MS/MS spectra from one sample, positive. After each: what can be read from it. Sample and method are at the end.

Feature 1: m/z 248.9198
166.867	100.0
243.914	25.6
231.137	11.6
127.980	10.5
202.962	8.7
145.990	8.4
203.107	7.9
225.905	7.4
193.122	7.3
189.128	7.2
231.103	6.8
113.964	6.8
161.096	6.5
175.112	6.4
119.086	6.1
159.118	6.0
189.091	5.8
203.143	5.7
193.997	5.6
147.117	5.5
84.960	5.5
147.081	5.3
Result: No annotation. Retention 0.8 min.

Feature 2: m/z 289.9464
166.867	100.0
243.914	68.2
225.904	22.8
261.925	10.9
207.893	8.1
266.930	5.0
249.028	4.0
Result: Likely inorganic or metal-containing ion. Estimated probability 0.80. Retention 0.8 min.

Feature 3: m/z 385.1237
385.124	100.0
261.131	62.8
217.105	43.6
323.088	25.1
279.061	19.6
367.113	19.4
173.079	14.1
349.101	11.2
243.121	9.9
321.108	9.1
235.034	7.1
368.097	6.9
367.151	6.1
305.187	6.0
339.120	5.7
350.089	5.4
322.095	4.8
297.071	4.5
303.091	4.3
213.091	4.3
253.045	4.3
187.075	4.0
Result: Tentatively hexaethylene glycol monophosphate, O=P(O)(O)OCCOCCOCCOCCOCCOCCO or a related isomer (C12H27O10P, [M+Na]+). Likely class: Organic phosphoric acids and derivatives. Estimated probability 0.51. Retention 1.2 min.
Peak formulas, by exact mass: 385.124 = C12H27NaO10P+ precursor | 367.113 = C12H25NaO9P+ (H2O lost) | 323.088 = C10H21NaO8P+ (C2H6O2 lost) | 321.108 = C11H23NaO7P+ (CH2O2 + H2O lost) | 297.071 = C8H19NaO8P+ (C4H8O2 lost) | 279.061 = C8H17NaO7P+ | 261.131 = C10H22NaO6+ | 253.045 = C6H15NaO7P+ | 243.121 = C10H20NaO5+ | 235.034 = C6H13NaO6P+ | 217.105 = C8H18NaO5+ | 187.075 = C12H11O2+ | 173.079 = C6H14NaO4+
Possible structures for C12H27O10P [M+Na]+ (probability): hexaethylene glycol monophosphate, O=P(O)(O)OCCOCCOCCOCCOCCOCCO, p=0.34 | bis[2-[2-(2-hydroxyethoxy)ethoxy]ethyl] hydrogen phosphate, O=P(O)(OCCOCCOCCO)OCCOCCOCCO, p=0.19 | tris[2-(2-hydroxyethoxy)ethyl] phosphate, O=P(OCCOCCO)(OCCOCCO)OCCOCCO, p=0.07 | not listed, p=0.40

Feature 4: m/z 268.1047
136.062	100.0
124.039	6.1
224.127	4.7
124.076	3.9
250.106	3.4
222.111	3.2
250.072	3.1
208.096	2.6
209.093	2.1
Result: Likely Adenosine, Nc1ncnc2c1ncn2C1OC(CO)C(O)C1O (C10H13N5O4, [M+H]+). Likely class: Purine nucleosides. Estimated probability 0.71. Retention 0.9 min.
Peak formulas, by exact mass: 136.062 = C5H6N5+ protonated adenine | 124.039 = C6H6NO2+
Possible structures for C10H13N5O4 [M+H]+ (probability): Adenosine, Nc1ncnc2c1ncn2C1OC(CO)C(O)C1O, p=0.71 | not listed, p=0.29

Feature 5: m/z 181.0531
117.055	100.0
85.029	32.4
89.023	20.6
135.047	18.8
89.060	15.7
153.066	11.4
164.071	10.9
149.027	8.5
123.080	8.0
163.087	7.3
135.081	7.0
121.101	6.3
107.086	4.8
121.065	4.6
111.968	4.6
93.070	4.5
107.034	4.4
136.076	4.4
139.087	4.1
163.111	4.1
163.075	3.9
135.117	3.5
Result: Ion C6H13O4S+, likely [M+H]+ of C6H12O4S; structure open. Estimated probability 0.90. Retention 1.0 min.
Peak formulas, by exact mass: 149.027 = C5H9O3S+ (CH4O lost) | 135.047 = C5H11O2S+ (CH2O2 lost) | 117.055 = C5H9O3+ (CH4OS lost) | 107.034 = C3H7O4+ (C3H6S lost) | 89.060 = C4H9O2+ (C2H4O2S lost) | 89.023 = C3H5O3+ (C3H8OS lost) | 85.029 = C4H5O2+ (C2H8O2S lost)

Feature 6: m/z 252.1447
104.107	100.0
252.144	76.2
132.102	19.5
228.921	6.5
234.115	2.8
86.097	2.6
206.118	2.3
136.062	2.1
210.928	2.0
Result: Ion C10H22NO6+, likely [M]+ of C10H22NO6; structure open. Estimated probability 0.79. Retention 0.7 min.
Peak formulas, by exact mass: 252.144 = C10H22NO6+ precursor | 132.102 = C6H14NO2+ | 104.107 = C5H14NO+
Possible structures for C10H22NO6 [M]+ (probability): C[N+](C)(C)CCOC(=O)C(O)C(O)C(O)CO (in silico), p=0.20 | not listed, p=0.80

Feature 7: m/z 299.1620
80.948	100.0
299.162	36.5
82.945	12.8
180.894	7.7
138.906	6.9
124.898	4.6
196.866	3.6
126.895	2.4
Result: Ion formula C17H24NaO3+; adduct and structure open. Another ion of the same compound would help confirm this. Much of the strong signal is not assigned to this ion. Retention 0.6 min.

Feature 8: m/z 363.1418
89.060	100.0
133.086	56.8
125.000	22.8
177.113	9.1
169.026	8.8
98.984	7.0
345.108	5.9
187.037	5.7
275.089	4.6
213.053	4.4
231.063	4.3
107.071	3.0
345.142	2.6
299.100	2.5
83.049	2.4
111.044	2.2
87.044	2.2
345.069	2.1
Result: [M+H]+ of C12H27O10P; best candidate, uncertain: hexaethylene glycol monophosphate, O=P(O)(O)OCCOCCOCCOCCOCCOCCO. Likely class: Organic phosphoric acids and derivatives. Estimated probability 0.63. Retention 1.2 min.
Peak formulas, by exact mass: 275.089 = C8H20O8P+ (C4H8O2 lost) | 231.063 = C6H16O7P+ | 213.053 = C6H14O6P+ | 187.037 = C4H12O6P+ | 177.113 = C8H17O4+ | 169.026 = C4H10O5P+ | 133.086 = C6H13O3+ | 125.000 = C2H6O4P+ | 98.984 = H4O4P+ | 89.060 = C4H9O2+
Possible structures for C12H27O10P [M+H]+ (probability): hexaethylene glycol monophosphate, O=P(O)(O)OCCOCCOCCOCCOCCOCCO, p=0.63 | bis[2-[2-(2-hydroxyethoxy)ethoxy]ethyl] hydrogen phosphate, O=P(O)(OCCOCCOCCO)OCCOCCOCCO, p=0.11 | not listed, p=0.26

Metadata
Source given for the study: environmental samples
Mass spectrometer: Q Exactive
Preparation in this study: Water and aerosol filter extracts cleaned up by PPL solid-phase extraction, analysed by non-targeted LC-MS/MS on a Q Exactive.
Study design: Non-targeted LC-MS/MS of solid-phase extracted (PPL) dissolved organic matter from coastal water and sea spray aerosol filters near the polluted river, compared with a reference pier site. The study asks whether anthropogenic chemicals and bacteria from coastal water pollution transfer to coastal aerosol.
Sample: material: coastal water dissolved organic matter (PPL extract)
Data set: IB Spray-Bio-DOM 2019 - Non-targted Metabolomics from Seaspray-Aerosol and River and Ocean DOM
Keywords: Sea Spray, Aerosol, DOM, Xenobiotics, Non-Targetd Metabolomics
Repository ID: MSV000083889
